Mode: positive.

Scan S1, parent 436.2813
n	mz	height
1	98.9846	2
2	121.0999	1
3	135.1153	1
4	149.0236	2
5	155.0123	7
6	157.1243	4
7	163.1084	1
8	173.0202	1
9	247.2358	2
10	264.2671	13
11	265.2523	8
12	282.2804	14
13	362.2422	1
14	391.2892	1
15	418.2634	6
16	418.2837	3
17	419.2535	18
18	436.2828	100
Probably LPE O-16:2, C21H42NO6P, as [M+H]+. Confidence 0.72. Observed at 1.5 min.
Annotated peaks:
98.9846 H4O4P+
149.0236 C8H5O3+
173.0202 C3H10O6P+
264.2671 C18H34N+
265.2523 C18H33O+
282.2804 C18H36NO+
419.2535 C21H40O6P+ (loss of NH3)
436.2828 C21H43NO6P+ precursor

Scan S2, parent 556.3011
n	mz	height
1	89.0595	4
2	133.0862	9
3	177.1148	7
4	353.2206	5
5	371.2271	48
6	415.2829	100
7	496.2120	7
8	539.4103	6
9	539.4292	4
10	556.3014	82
Ion formula probably C28H47NO8P+. Class: Glycerophospholipids. Confidence 0.75. Observed at 1.5 min.
Annotated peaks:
415.2829 C26H39O4+
556.3014 C28H47NO8P+ precursor

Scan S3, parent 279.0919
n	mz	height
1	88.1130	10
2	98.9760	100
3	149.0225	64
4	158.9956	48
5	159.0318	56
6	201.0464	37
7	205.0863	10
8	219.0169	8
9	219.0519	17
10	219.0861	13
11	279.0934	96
The ion is C18H16OP+. Some main peaks are unassigned, so the spectrum may be mixed. Observed at 1.5 min.

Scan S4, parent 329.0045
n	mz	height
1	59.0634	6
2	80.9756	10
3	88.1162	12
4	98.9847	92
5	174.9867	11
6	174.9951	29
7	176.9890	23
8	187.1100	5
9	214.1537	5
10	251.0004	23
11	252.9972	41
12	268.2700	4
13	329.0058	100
Tentative formulas, best first: C12H10O9P+ 0.71. Observed at 1.5 min.

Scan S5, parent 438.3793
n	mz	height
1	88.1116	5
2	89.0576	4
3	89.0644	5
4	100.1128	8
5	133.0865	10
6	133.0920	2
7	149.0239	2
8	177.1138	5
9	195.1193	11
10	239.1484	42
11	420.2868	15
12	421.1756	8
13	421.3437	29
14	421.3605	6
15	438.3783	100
The ion is C23H52NO6+. This scan alone may not settle the call. Observed at 1.5 min.

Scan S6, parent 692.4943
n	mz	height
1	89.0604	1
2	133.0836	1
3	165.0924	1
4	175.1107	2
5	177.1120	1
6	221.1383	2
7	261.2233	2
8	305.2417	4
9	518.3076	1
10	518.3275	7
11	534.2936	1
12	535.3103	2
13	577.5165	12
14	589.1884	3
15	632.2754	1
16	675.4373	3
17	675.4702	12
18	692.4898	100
Ion formula probably C36H70NO11+. Observed at 1.5 min.

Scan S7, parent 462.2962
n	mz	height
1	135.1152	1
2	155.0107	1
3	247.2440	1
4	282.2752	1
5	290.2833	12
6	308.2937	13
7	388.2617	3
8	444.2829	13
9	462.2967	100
Ion formula probably C23H45NO6P+. This ion alone may not settle the call. Confidence 0.51. Observed at 1.5 min.
Annotated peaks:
155.0107 C3H8O5P+
290.2833 C20H36N+
308.2937 C20H38NO+
388.2617 C20H39NO4P+ (loss of C3H6O2)
462.2967 C23H45NO6P+ precursor

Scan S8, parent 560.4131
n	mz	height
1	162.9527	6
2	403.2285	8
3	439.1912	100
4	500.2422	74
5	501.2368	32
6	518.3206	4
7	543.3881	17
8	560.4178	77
Likely formula C30H54O8 ([M+NH4]+, ion C30H58NO8+). Observed at 1.6 min.

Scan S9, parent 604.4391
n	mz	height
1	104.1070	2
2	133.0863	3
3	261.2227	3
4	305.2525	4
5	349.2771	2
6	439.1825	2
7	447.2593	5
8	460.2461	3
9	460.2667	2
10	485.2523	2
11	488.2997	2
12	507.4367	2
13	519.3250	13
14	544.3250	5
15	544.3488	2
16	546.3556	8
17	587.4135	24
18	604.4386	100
Losses from the precursor: NH3 to 587.4135. Low-mass fragments fit 133.0863 C6H13O3+, 104.1070 C5H14NO+. Observed at 1.6 min.

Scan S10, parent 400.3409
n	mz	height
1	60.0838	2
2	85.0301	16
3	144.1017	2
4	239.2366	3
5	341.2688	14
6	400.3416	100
The ion is C23H46NO4+. Confidence 1.00. Observed at 1.7 min.
Annotated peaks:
144.1017 C7H14NO2+
239.2366 C16H31O+
341.2688 C20H37O4+ (loss of C3H9N)
400.3416 C23H46NO4+ precursor

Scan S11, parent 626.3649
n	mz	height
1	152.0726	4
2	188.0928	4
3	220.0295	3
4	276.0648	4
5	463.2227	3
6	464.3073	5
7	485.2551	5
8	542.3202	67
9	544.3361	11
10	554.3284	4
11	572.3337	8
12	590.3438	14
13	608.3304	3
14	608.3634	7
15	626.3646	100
Losses from the precursor: 2 H2O to 590.3438, 3 H2O to 572.3337. Observed at 1.8 min.

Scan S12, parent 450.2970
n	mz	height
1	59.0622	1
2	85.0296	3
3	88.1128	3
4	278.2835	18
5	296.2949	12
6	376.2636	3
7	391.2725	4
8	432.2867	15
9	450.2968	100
Ion formula probably C22H45NO6P+. Confidence 0.77. Observed at 1.9 min.
Annotated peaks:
88.1128 C5H14N+
278.2835 C19H36N+
296.2949 C19H38NO+
432.2867 C22H43NO5P+ (loss of H2O)
450.2968 C22H45NO6P+ precursor

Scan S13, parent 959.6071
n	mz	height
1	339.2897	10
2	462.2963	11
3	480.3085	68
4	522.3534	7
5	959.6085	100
Ion formula probably C46H93N2O14P2+. Confidence 0.85. Observed at 1.9 min.
Annotated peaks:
339.2897 C21H39O3+
462.2963 C23H45NO6P+
959.6085 C46H93N2O14P2+ precursor

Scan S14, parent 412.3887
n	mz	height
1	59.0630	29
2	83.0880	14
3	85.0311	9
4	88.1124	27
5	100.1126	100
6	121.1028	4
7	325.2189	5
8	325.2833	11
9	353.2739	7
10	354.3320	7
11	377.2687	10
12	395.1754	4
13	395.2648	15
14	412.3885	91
Low-mass fragments fit 100.1126 C6H14N+, 88.1124 C5H14N+. Tentative formulas, best first: C24H50N3O2+ 0.12. Observed at 2.0 min.

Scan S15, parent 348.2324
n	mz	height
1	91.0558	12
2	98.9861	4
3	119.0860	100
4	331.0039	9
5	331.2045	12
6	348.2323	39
Tentative formulas, best first: C24H30NO+ 0.65. The first would be C24H29NO as [M+H]+. If C24H30NO+: assigned ions: 331.2045 C24H27O+, 119.0860 C9H11+. Observed at 2.0 min.

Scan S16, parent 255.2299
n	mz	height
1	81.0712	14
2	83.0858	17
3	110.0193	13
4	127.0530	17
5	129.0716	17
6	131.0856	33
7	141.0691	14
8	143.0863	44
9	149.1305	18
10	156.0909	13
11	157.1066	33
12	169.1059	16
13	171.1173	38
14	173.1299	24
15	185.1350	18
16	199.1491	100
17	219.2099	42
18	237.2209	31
The ion is C16H31O2+. This scan alone may not settle the call. Observed at 2.0 min.

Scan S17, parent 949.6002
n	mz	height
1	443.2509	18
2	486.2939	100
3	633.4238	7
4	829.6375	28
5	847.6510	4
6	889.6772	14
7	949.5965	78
Probably LPE O-18:2, C23H46NO6P, as [2M+Na]+. This ion alone may not settle the call. Confidence 0.75. Observed at 2.2 min.

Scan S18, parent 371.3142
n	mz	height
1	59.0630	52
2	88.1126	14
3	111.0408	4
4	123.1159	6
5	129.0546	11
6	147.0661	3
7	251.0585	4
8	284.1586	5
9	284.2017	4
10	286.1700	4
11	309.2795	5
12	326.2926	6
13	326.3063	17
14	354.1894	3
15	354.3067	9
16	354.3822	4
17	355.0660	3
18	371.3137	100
Losses from the precursor: CH3NO to 326.2926. Low-mass fragments fit 88.1126 C5H14N+. Observed at 2.4 min.

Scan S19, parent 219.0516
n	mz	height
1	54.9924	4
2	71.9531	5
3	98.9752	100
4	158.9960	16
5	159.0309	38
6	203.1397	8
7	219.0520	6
Reads as metal adduct ion. Confidence 0.60. Observed at 2.4 min.

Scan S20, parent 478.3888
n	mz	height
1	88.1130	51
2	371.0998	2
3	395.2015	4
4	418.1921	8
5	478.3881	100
The ion is C29H52NO4+. This scan alone may not settle the call. Confidence 0.95. Observed at 2.4 min.
Annotated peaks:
88.1130 C5H14N+
478.3881 C29H52NO4+ precursor

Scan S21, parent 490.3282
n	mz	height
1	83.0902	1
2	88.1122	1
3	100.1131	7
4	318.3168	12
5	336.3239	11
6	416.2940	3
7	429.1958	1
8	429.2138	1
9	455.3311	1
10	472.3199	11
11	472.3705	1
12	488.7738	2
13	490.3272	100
Losses from the precursor: H2O to 472.3199. Tentative formulas, best first: C25H49NO6P+ 0.55; C32H44NO3+ 0.39. The first would be C25H48NO6P as [M+H]+. If C25H49NO6P+: assigned ions: 472.3199 C25H47NO5P+, 416.2940 C22H43NO4P+, 336.3239 C22H42NO+, 318.3168 C22H40N+, 100.1131 C6H14N+, 88.1122 C5H14N+. Observed at 2.4 min.

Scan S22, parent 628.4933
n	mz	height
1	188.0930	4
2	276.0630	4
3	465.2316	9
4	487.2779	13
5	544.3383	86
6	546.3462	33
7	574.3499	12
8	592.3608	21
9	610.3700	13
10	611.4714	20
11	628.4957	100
Ion formula probably C32H70NO10+. This scan alone may not settle the call. Observed at 2.4 min.

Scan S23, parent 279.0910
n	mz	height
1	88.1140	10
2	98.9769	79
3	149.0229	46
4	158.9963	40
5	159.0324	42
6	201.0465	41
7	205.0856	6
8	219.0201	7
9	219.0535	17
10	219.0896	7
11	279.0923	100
Reads as metal adduct ion. Confidence 0.56. Observed at 2.4 min.

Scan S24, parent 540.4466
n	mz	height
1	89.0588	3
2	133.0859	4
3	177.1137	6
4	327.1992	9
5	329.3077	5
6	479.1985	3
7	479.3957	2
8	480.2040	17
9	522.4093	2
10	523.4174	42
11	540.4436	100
Tentatively CCCCCCCCCCCCCCOCCOCCOCCOCCOCCOCCOCCO or a related isomer (C28H58O8, [M+NH4]+). Confidence 0.64. Observed at 2.4 min.
Annotated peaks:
327.1992 C14H31O8+
479.3957 C26H55O7+ (loss of C2H7NO)
523.4174 C28H59O8+ (loss of NH3)
540.4436 C28H62NO8+ precursor
Ranked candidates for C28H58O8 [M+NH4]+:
CCCCCCCCCCCCCCOCCOCCOCCOCCOCCOCCOCCO, p=0.64
other, p=0.36

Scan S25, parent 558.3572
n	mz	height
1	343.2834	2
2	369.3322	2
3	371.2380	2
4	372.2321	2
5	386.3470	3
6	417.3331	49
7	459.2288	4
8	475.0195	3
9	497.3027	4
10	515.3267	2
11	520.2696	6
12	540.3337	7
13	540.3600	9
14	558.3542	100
Ion formula probably C29H53NO7P+. This scan alone may not settle the call. Observed at 2.4 min.

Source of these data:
Sample origin: Mus musculus
Study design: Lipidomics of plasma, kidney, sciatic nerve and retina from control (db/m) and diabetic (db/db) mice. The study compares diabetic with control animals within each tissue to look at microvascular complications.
Material: sciatic nerve
Health: control
Enos background: +/+
Genotype: db/m
Title: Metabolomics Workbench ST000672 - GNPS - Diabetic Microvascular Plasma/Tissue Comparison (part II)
